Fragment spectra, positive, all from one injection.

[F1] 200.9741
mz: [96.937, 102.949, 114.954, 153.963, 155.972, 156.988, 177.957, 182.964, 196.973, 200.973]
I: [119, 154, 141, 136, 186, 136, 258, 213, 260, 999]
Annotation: Likely inorganic or metal-containing ion. Eluted at 12.2 min.

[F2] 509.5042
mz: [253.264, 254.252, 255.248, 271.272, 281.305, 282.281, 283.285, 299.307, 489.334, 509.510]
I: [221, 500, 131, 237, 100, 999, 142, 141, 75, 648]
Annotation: Ion formula probably C32H65N2O2+. Eluted at 12.2 min.
Structure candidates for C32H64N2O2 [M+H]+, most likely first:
- N-[2-(tetradecanoylamino)ethyl]hexadecanamide, CCCCCCCCCCCCCCCC(=O)NCCNC(=O)CCCCCCCCCCCCC, p=0.13
- N-[4-(tetradecanoylamino)butyl]tetradecanamide, CCCCCCCCCCCCCC(=O)NCCCCNC(=O)CCCCCCCCCCCCC, p=0.05
- not listed, p=0.82
Fragment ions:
- 509.510 C32H65N2O2+ (precursor)
- 299.307 C18H39N2O+
- 282.281 C18H36NO+
- 253.264 C16H33N2+

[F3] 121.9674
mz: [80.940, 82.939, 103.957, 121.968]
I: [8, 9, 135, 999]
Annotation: Likely inorganic or metal-containing ion. Eluted at 12.3 min.

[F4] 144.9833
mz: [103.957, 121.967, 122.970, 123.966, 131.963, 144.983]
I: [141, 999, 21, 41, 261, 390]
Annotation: Likely chromium adduct ion: CrC2H7NO3+. This scan alone may not settle the call. Eluted at 12.4 min.

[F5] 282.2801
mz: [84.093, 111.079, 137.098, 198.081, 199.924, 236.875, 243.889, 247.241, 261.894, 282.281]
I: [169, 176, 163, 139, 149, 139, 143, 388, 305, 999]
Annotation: The ion is C18H36NO+. Possibly formed in the source. Much of the strong signal is not assigned to this ion. Eluted at 12.4 min.

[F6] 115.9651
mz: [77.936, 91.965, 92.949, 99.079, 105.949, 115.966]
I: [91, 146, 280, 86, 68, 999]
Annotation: Likely inorganic or metal-containing ion. Eluted at 12.5 min.

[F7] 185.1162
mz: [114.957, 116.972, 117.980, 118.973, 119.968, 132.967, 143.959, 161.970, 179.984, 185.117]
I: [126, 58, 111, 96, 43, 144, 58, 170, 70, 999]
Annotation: Likely inorganic or metal-containing ion. This scan alone may not settle the call. Eluted at 12.5 min.

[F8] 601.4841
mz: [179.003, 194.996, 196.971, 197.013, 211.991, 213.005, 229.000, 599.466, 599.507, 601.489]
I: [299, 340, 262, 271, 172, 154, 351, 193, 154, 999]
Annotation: No confident formula. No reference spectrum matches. Eluted at 12.6 min.

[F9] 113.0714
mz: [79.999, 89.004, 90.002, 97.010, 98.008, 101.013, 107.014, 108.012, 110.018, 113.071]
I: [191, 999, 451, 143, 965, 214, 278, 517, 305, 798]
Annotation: Ion formula probably C5H9N2O+. This spectrum alone may not be enough to confirm it. Much of the strong signal is not assigned to this ion. Eluted at 12.7 min.

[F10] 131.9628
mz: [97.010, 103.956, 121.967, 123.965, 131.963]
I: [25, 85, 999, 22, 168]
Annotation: Likely inorganic or metal-containing ion. Eluted at 12.7 min.

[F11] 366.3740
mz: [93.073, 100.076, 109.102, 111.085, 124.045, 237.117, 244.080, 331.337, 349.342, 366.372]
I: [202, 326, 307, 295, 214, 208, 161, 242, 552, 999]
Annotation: No confident formula. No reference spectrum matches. Eluted at 12.7 min.

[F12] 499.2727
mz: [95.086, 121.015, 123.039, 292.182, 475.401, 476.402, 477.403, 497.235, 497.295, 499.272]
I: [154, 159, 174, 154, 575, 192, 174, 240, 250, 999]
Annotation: No confident formula. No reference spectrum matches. Eluted at 12.7 min.

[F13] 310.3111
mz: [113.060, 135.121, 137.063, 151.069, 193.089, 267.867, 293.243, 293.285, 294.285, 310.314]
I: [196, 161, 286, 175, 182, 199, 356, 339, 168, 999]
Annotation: Ion formula probably C20H40NO+. This scan alone may not settle the call. Much of the strong signal is not assigned to this ion. Eluted at 12.7 min.

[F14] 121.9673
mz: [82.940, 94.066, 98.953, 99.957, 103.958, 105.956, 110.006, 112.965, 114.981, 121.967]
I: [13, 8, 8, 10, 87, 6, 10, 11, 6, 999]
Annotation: Likely inorganic or metal-containing ion. Eluted at 12.9 min.

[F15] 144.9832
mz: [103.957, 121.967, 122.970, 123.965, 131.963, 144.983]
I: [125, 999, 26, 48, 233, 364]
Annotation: Ion formula probably C5H2N2NaS+. This spectrum alone may not be enough to confirm it. Much of the strong signal is not assigned to this ion. Eluted at 13.0 min.

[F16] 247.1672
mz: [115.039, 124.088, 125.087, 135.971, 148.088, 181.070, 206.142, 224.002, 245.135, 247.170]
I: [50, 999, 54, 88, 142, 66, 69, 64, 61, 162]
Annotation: Ion formula probably C12H19N6+. This scan alone may not settle the call. Eluted at 13.1 min.
Fragment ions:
- 247.170 C12H19N6+ (precursor)
- 206.142 C10H16N5+
- 148.088 C8H10N3+
- 124.088 C6H10N3+

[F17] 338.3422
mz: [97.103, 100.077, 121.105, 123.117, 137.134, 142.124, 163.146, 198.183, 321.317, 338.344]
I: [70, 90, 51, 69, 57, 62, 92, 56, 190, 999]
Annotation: Probably FA 22:1 amide, C22H43NO, as [M+H]+. Eluted at 13.2 min.

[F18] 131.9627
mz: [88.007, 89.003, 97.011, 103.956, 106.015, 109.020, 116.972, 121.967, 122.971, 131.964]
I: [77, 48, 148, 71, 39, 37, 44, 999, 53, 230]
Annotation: Likely inorganic or metal-containing ion. Eluted at 13.2 min.

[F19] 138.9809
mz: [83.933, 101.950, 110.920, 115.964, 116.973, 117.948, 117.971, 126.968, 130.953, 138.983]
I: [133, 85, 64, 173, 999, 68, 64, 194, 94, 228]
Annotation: Likely inorganic or metal-containing ion. Eluted at 13.2 min.

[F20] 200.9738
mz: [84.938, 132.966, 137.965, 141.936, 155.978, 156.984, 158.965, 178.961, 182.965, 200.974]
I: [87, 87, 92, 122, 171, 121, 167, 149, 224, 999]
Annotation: Likely inorganic or metal-containing ion. Eluted at 13.3 min.

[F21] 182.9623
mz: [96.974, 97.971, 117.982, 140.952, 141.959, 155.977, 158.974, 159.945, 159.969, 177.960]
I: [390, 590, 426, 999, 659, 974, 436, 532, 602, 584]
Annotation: Likely inorganic or metal-containing ion. Eluted at 13.3 min.

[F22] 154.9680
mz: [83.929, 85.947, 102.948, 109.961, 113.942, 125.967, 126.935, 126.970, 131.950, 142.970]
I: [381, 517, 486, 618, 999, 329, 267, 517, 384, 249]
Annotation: Likely inorganic or metal-containing ion. Eluted at 13.3 min.

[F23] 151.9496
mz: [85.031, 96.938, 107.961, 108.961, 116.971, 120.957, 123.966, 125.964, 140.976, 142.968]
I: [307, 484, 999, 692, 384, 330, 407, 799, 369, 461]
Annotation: Likely inorganic or metal-containing ion. Eluted at 13.3 min.

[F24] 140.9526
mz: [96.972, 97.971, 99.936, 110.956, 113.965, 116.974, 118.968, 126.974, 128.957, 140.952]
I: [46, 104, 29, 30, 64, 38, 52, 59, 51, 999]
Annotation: Likely inorganic or metal-containing ion. Eluted at 13.3 min.

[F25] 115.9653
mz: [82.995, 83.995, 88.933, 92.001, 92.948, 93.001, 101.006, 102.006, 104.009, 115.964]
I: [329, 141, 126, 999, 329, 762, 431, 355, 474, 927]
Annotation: Likely inorganic or metal-containing ion. This scan alone may not settle the call. Eluted at 13.3 min.

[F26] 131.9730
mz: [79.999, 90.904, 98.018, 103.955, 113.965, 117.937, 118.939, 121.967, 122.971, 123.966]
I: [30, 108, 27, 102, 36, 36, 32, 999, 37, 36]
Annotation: Likely inorganic or metal-containing ion. Eluted at 13.4 min.

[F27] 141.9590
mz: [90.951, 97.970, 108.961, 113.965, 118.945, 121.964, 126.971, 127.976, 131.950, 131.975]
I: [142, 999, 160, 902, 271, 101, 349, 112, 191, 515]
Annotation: Likely inorganic or metal-containing ion. Eluted at 13.4 min.

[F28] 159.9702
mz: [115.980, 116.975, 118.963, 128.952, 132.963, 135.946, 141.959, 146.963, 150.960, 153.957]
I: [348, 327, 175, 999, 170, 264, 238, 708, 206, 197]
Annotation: Ion formula probably C4H2NO4S+. Much of the strong signal is not assigned to this ion. Eluted at 13.4 min.

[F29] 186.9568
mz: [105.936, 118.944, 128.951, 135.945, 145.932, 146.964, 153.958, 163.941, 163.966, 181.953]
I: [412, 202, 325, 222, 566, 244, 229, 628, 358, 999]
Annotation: Likely inorganic or metal-containing ion. Eluted at 13.4 min.

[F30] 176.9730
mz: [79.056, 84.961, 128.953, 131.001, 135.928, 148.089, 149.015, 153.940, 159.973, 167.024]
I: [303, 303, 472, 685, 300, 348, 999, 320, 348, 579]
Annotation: Likely inorganic or metal-containing ion. Eluted at 13.4 min.

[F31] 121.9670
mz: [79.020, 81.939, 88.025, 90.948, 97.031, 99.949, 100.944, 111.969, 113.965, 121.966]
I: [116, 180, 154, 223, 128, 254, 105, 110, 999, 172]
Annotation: Likely inorganic or metal-containing ion. Eluted at 13.5 min.

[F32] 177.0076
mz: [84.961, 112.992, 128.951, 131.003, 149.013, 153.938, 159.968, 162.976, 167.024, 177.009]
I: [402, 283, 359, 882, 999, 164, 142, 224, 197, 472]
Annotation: Likely inorganic or metal-containing ion. Eluted at 13.5 min.

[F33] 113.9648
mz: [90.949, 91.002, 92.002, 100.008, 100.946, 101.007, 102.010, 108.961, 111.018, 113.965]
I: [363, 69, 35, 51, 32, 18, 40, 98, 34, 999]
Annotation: Likely iron adduct ion: FeC2H4NO+. This scan alone may not settle the call. Eluted at 13.5 min.

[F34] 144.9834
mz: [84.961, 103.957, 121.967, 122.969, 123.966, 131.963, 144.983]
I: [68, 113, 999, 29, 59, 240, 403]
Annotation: Likely chromium adduct ion: CrC2H7NO3+. This scan alone may not settle the call. Eluted at 13.5 min.

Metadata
MS platform: maXis 4G
Run details: run type: blank
Dataset: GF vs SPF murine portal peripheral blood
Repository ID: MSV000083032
